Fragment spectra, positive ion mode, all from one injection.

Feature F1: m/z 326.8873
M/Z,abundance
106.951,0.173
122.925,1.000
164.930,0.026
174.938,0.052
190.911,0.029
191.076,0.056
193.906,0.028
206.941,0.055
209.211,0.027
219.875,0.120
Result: Reads as inorganic or metal-containing ion. Observed at 54 s.

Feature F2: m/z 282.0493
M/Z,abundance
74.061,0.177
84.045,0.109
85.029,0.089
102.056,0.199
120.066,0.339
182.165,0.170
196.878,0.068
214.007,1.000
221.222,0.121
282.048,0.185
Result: Small ions: 120.066 C4H10NO3+, 102.056 C4H8NO2+, 85.029 C4H5O2+. Observed at 57 s.

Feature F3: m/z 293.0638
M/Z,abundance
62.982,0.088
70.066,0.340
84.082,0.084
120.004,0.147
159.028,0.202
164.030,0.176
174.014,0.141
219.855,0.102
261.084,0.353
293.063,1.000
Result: Unknown. Observed at 58 s.

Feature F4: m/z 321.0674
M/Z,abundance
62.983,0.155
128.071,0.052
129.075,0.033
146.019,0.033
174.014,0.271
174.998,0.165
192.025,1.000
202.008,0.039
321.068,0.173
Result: Precursor loses C5H7NO3 to 192.025. Small ions: 128.071 C6H10NO2+. Tentative formulas, best first: C12H18ClN2O4S+ (67% of fragment height). Observed at 58 s.

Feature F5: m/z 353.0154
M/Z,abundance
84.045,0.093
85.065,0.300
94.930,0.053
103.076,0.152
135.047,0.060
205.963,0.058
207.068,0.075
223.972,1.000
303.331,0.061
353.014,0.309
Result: Precursor loses C5H7NO3 to 223.972. Small ions: 103.076 C5H11O2+, 85.065 C5H9O+, 84.045 C4H6NO+. Observed at 59 s.

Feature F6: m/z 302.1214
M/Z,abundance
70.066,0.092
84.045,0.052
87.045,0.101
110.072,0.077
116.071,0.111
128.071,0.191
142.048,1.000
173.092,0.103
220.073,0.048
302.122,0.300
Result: C11H21NNaO7+; most likely C11H21NO7 as [M+Na]+. No structure assigned. This ion alone may not settle the call. Observed at 60 s.
Annotated peaks: m/z 70.066 C4H8N+; m/z 84.045 C4H6NO+; m/z 87.045 C4H7O2+; m/z 116.071 C5H10NO2+; m/z 128.071 C6H10NO2+; m/z 142.048 C4H9NNaO3+; m/z 302.122 C11H21NNaO7+ (precursor)

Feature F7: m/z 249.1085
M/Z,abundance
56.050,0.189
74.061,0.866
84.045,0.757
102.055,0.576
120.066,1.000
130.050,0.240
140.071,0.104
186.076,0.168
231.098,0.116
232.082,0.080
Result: [M+H]+ of C9H16N2O6, probably gamma-glutamylthreonine, CC(O)C(NC(=O)CCC(N)C(=O)O)C(=O)O. Class: Carboxylic acids and derivatives. Observed at 60 s.
Annotated peaks: m/z 56.050 C3H6N+; m/z 74.061 C3H8NO+; m/z 84.045 C4H6NO+; m/z 102.055 C4H8NO2+ (piece *CCC(N)C(=O)O); m/z 120.066 C4H10NO3+ (piece *NC(C(=O)O)C(C)O); m/z 130.050 C5H8NO3+ (piece *C(=O)CCC(N)C(=O)O); m/z 140.071 C7H10NO2+; m/z 186.076 C8H12NO4+ (loss of CH5NO2); m/z 231.098 C9H15N2O5+ (loss of H2O); m/z 232.082 C9H14NO6+ (loss of NH3)
Structure candidates for C9H16N2O6 [M+H]+, most likely first: gamma-glutamylthreonine, CC(O)C(NC(=O)CCC(N)C(=O)O)C(=O)O: 77%; other: 23%

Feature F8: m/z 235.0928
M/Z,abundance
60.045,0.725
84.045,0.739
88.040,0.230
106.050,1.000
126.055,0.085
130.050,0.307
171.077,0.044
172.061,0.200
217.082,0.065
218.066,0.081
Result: [M+H]+ of C8H14N2O6, probably NC(CCC(=O)NC(CO)C(=O)O)C(=O)O. Observed at 61 s.
Annotated peaks: m/z 60.045 C2H6NO+; m/z 84.045 C4H6NO+; m/z 88.040 C3H6NO2+; m/z 106.050 C3H8NO3+; m/z 126.055 C6H8NO2+; m/z 130.050 C5H8NO3+ (piece *C(=O)CCC(N)C(=O)O); m/z 171.077 C7H11N2O3+ (loss of CH2O2 + H2O); m/z 172.061 C7H10NO4+ (loss of CH5NO2); m/z 217.082 C8H13N2O5+ (loss of H2O); m/z 218.066 C8H12NO6+ (loss of NH3)
Structure candidates for C8H14N2O6 [M+H]+, most likely first: NC(CCC(=O)NC(CO)C(=O)O)C(=O)O: 77%; other: 23%

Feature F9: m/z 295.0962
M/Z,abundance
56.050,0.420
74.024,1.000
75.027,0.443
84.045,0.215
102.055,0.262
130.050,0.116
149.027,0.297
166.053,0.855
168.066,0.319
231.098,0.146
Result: [M+H]+ of C10H18N2O6S; best candidate, uncertain: gamma-Glutamyl-methionine sulfoxide, C[S+]([O-])CCC(NC(=O)CCC(N)C(=O)O)C(=O)O. Class: Carboxylic acids and derivatives. Observed at 62 s.
Annotated peaks: m/z 56.050 C3H6N+; m/z 74.024 C2H4NO2+; m/z 84.045 C4H6NO+; m/z 102.055 C4H8NO2+; m/z 130.050 C5H8NO3+; m/z 149.027 C5H9O3S+; m/z 166.053 C5H12NO3S+; m/z 168.066 C8H10NO3+; m/z 231.098 C9H15N2O5+ (loss of CH4OS)
Structure candidates for C10H18N2O6S [M+H]+, most likely first: gamma-Glutamyl-methionine sulfoxide, C[S+]([O-])CCC(NC(=O)CCC(N)C(=O)O)C(=O)O: 55%; C[S+]([O-])CCC(NC(=O)C(N)CCC(=O)O)C(=O)O: 4%; other: 41%

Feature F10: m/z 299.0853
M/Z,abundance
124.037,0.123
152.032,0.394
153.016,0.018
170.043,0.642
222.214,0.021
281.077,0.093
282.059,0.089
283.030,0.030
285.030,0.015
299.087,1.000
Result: [M+Na]+ of C10H16N2O7; best candidate, uncertain: .gamma.-Glutamyl-L-glutamic Acid, NC(CCC(=O)NC(CCC(=O)O)C(=O)O)C(=O)O. Class: Carboxylic acids and derivatives. Observed at 62 s.
Annotated peaks: m/z 124.037 C4H7NNaO2+; m/z 152.032 C5H7NNaO3+; m/z 170.043 C5H9NNaO4+; m/z 282.059 C10H13NNaO7+ (loss of NH3); m/z 299.087 C10H16N2NaO7+ (precursor)
Structure candidates for C10H16N2O7 [M+Na]+, most likely first: .gamma.-Glutamyl-L-glutamic Acid, NC(CCC(=O)NC(CCC(=O)O)C(=O)O)C(=O)O: 68%; Glu-glu, NC(CCC(=O)O)C(=O)NC(CCC(=O)O)C(=O)O: 23%; other: 9%

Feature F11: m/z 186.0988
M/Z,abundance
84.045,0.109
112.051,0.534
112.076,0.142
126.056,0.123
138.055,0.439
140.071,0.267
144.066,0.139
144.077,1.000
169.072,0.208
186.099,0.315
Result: C6H12N5O2+; most likely C6H11N5O2 as [M+H]+. No structure assigned. Observed at 63 s.
Annotated peaks: m/z 84.045 C4H6NO+; m/z 112.051 C4H6N3O+ (loss of C2H6N2O); m/z 144.077 C5H10N3O2+ (loss of CH2N2); m/z 169.072 C6H9N4O2+ (loss of NH3); m/z 186.099 C6H12N5O2+ (precursor)

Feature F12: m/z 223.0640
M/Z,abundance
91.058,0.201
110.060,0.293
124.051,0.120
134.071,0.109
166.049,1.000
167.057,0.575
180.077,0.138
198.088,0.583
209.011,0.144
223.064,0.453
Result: Small ions: 124.051 C5H6N3O+, 110.060 C6H8NO+. Observed at 63 s.

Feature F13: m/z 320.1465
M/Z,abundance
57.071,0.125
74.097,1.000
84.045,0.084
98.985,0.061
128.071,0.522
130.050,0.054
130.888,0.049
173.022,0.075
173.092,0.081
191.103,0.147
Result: Tentative composition C12H22N3O7+. Observed at 65 s.
Annotated peaks: m/z 57.071 C4H9+; m/z 74.097 C4H12N+; m/z 84.045 C4H6NO+; m/z 128.071 C6H10NO2+; m/z 130.050 C5H8NO3+; m/z 173.092 C7H13N2O3+; m/z 191.103 C7H15N2O4+
Structure candidates for C12H21N3O7 [M+H]+, most likely first: gamma-glutamyl-meso-diaminopimelic acid, NC(CCCC(NC(=O)CCC(N)C(=O)O)C(=O)O)C(=O)O: 22%; other: 78%

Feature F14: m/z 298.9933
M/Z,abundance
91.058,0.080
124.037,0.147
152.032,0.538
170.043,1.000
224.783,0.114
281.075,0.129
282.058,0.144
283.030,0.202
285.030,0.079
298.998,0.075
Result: Tentative formulas, best first: C6H13KO9P+ (45% of fragment height). Observed at 66 s.

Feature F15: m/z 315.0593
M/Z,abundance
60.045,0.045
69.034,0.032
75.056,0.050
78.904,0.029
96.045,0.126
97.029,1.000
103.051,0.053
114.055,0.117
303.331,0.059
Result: [M+K]+ of C10H16N2O7, probably .gamma.-Glutamyl-L-glutamic Acid, NC(CCC(=O)NC(CCC(=O)O)C(=O)O)C(=O)O. This ion alone may not settle the call. Observed at 66 s.
Annotated peaks: m/z 60.045 C2H6NO+; m/z 75.056 C2H7N2O+; m/z 96.045 C5H6NO+; m/z 97.029 C5H5O2+; m/z 103.051 C3H7N2O2+; m/z 114.055 C5H8NO2+

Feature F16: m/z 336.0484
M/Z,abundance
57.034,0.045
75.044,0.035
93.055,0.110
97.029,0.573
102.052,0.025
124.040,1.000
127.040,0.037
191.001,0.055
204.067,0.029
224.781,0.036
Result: [M+H]+ of C11H14NO9P, probably nicotinate mononucleotide, O=C([O-])c1ccc[n+](C2OC(COP(=O)(O)O)C(O)C2O)c1. Observed at 67 s.
Annotated peaks: m/z 57.034 C3H5O+; m/z 93.055 C3H9O3+; m/z 97.029 C5H5O2+; m/z 124.040 C6H6NO2+ (piece *[n+]1cccc(C(=O)[O-])c1)
Structure candidates for C11H14NO9P [M+H]+, most likely first: nicotinate mononucleotide, O=C([O-])c1ccc[n+](C2OC(COP(=O)(O)O)C(O)C2O)c1: 75%; O=C(O)c1cccc[n+]1C1OC(COP(=O)([O-])O)C(O)C1O: 9%; O=C(OC1OC(COP(=O)(O)O)C(O)C1O)c1cccnc1: 5%; COP(=O)([O-])OC1OC([n+]2cccc(C(=O)O)c2)C(O)C1O: 3%; other: 8%

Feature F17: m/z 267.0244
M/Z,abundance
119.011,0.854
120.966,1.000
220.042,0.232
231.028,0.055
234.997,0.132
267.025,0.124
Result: Tentative composition C6H13NaO8P+. Some main peaks are unassigned, so the spectrum may be mixed. Observed at 68 s.

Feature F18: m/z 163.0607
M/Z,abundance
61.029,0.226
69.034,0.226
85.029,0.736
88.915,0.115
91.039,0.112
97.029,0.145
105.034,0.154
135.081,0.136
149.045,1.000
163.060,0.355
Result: Tentative composition C6H11O5+. Observed at 69 s.
Annotated peaks: m/z 61.029 C2H5O2+; m/z 69.034 C4H5O+ (loss of C2H6O4); m/z 85.029 C4H5O2+ (loss of C2H6O3); m/z 91.039 C3H7O3+ (loss of C3H4O2); m/z 97.029 C5H5O2+ (loss of CH6O3); m/z 149.045 C5H9O5+ (loss of CH2); m/z 163.060 C6H11O5+ (precursor)

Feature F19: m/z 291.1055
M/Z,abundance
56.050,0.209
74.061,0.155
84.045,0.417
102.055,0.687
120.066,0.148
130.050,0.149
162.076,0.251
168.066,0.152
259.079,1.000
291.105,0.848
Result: Precursor loses CH4O to 259.079. Small ions: 168.066 C8H10NO3+, 162.076 C6H12NO4+, 130.050 C5H8NO3+, 120.066 C4H10NO3+, 102.055 C4H8NO2+, 84.045 C4H6NO+. Commonly read as 84.045 (glutamate or glutamine fragment), though other structures fit. Observed at 72 s.

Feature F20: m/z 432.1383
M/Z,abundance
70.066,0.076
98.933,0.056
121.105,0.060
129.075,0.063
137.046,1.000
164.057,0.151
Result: Small ions: 164.057 C6H6N5O+, 137.046 C5H5N4O+. Observed at 76 s.

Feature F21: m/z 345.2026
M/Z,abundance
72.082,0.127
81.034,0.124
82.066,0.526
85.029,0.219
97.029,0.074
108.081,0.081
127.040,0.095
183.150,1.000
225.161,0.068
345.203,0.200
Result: C16H29N2O6+; most likely C16H28N2O6 as [M+H]+. No structure assigned. Observed at 76 s.
Annotated peaks: m/z 72.082 C4H10N+; m/z 81.034 C5H5O+; m/z 82.066 C5H8N+; m/z 85.029 C4H5O2+; m/z 97.029 C5H5O2+; m/z 108.081 C7H10N+; m/z 127.040 C6H7O3+; m/z 183.150 C10H19N2O+; m/z 225.161 C12H21N2O2+; m/z 345.203 C16H29N2O6+ (precursor)

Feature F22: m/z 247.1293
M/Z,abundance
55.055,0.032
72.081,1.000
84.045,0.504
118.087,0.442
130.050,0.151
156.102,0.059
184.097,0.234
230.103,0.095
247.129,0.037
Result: [M+H]+ of C10H18N2O5, probably gamma-glutamylvaline, CC(C)C(NC(=O)CCC(N)C(=O)O)C(=O)O. Observed at 77 s.
Annotated peaks: m/z 72.081 C4H10N+ valine immonium; m/z 84.045 C4H6NO+; m/z 118.087 C5H12NO2+ (piece *NC(C(=O)O)C(C)C); m/z 130.050 C5H8NO3+ (piece *C(=O)CCC(N)C(=O)O); m/z 156.102 C8H14NO2+ (loss of C2H5NO3); m/z 184.097 C9H14NO3+ (loss of CH5NO2); m/z 230.103 C10H16NO5+ (loss of NH3); m/z 247.129 C10H19N2O5+ (precursor)
Structure candidates for C10H18N2O5 [M+H]+, most likely first: gamma-glutamylvaline, CC(C)C(NC(=O)CCC(N)C(=O)O)C(=O)O: 71%; 2-amino-5-[[(1S)-1-carboxybutyl]amino]-5-oxopentanoic acid, CCCC(NC(=O)CCC(N)C(=O)O)C(=O)O: 4%; other: 25%

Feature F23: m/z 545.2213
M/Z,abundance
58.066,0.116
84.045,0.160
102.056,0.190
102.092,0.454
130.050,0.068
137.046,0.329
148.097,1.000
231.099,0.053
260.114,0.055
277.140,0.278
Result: Small ions: 148.097 C6H14NO3+, 137.046 C5H5N4O+, 130.050 C5H8NO3+, 102.092 C5H12NO+, 102.056 C4H8NO2+. Tentative formulas, best first: C21H33N6O11+ (75% of fragment height). Observed at 77 s.

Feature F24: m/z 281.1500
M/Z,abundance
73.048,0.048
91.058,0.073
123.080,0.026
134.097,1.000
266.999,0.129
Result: C14H21N2O4+; most likely C14H20N2O4 as [M+H]+. No structure assigned. Observed at 78 s.
Annotated peaks: m/z 134.097 C9H12N+
Structure candidates for C14H20N2O4 [M+H]+, most likely first: CNC(Cc1ccccc1)C(=O)NC(C(=O)O)C(C)O: 14%; 2-[[4-(dimethylamino)phenyl]methylamino]pentanedioic acid, CN(C)c1ccc(CNC(CCC(=O)O)C(=O)O)cc1: 7%; other: 79%

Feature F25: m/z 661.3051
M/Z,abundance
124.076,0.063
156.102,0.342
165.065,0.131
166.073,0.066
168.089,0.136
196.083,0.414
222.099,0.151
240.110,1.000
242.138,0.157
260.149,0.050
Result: Small ions: 168.089 C6H10N5O+, 166.073 C6H8N5O+, 156.102 C8H14NO2+, 124.076 C7H10NO+. Observed at 78 s.

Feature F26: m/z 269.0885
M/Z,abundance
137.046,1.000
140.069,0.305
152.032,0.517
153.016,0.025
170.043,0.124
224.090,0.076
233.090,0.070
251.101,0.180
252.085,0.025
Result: The ion is C10H13N4O5+. This scan alone may not settle the call. Observed at 79 s.

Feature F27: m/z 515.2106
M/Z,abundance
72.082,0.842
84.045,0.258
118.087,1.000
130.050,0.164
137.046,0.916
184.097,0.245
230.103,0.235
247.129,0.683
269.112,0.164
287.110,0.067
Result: Small ions: 137.046 C5H5N4O+, 130.050 C5H8NO3+, 118.087 C5H12NO2+, 84.045 C4H6NO+. Commonly read as 84.045 (glutamate or glutamine fragment), though other structures fit. Observed at 79 s.

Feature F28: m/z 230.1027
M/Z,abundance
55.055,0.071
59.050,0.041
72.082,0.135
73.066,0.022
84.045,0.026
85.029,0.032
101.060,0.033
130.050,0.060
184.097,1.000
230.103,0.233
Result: C10H16NO5+; most likely C10H15NO5 as [M+H]+. No structure assigned. Class: Carboxylic acids and derivatives. Observed at 80 s.
Annotated peaks: m/z 55.055 C4H7+; m/z 59.050 C3H7O+; m/z 72.082 C4H10N+; m/z 130.050 C5H8NO3+; m/z 184.097 C9H14NO3+ (loss of CH2O2); m/z 230.103 C10H16NO5+ (precursor)
Structure candidates for C10H15NO5 [M+H]+, most likely first: CC(C)C(C(=O)O)N1C(=O)CCC1C(=O)O (in silico): 16%; CC(C)C(C(=O)O)N1CC(C(=O)O)CC1=O: 5%; other: 79%

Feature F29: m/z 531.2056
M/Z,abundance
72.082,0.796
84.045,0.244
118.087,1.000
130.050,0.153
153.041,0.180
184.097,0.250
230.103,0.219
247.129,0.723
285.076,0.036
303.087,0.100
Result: Small ions: 130.050 C5H8NO3+, 118.087 C5H12NO2+. Observed at 82 s.

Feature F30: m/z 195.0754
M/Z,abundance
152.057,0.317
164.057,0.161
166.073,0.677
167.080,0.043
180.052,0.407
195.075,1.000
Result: Small ions: 166.073 C6H8N5O+, 164.057 C6H6N5O+. Observed at 82 s.

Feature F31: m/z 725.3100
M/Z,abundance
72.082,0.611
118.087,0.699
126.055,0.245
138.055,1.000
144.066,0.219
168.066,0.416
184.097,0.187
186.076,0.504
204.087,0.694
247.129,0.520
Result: C29H49N4O17+; most likely C29H48N4O17 as [M+H]+. No structure assigned. Observed at 82 s.
Annotated peaks: m/z 72.082 C4H10N+; m/z 118.087 C5H12NO2+; m/z 126.055 C6H8NO2+; m/z 138.055 C7H8NO2+; m/z 144.066 C6H10NO3+; m/z 168.066 C8H10NO3+; m/z 184.097 C9H14NO3+; m/z 186.076 C8H12NO4+; m/z 204.087 C8H14NO5+; m/z 247.129 C10H19N2O5+
Structure candidates for C29H48N4O17 [M+H]+, most likely first: CC(=O)NC1C(OC2C(CO)OC(O)C(NC(C)=O)C2OC(C)C(=O)NC(CCC(=O)NC(C(=O)O)C(C)C)C(=O)O)OC(CO)C(O)C1O (in silico): 17%; other: 83%

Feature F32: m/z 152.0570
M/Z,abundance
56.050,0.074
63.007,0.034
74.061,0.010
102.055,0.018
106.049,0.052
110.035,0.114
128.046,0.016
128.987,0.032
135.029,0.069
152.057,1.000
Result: The ion is C5H6N5O+. Observed at 86 s.

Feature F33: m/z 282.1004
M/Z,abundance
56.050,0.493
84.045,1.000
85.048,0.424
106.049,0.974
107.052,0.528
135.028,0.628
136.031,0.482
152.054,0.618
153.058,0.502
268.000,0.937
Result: Precursor loses C5H7NO3 to 153.058. Observed at 90 s.

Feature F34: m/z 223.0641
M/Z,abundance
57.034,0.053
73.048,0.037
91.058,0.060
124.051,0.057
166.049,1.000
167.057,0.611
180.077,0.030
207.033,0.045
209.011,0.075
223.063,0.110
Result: Small ions: 124.051 C5H6N3O+. Observed at 93 s.

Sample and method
Organism or sample type: Synechococcus elongatus
Instrument: Q Exactive HF
Genotype: cutA knockout
Treatment: CutA protein flow injection
Extract: 20% methanol
Project: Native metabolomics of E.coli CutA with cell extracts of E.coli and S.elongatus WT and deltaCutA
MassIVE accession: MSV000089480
